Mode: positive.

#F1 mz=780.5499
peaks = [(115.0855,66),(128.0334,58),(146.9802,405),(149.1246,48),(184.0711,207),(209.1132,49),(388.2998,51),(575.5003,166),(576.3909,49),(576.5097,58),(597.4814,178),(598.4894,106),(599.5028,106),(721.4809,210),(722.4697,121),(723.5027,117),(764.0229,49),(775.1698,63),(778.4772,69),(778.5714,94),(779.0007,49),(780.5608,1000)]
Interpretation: Ion formula C42H80NNaO8P+; adduct and structure open. Another ion of the same compound would help confirm this. Observed at 831 s.

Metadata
Organism: Mus musculus
MS platform: Bruker impact HD (Q-TOF)
Sample metadata: time: embryonic day 15.5
Study: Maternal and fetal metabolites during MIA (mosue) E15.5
Tags: pregnancy, microbiome, fetomaternal, E15.5
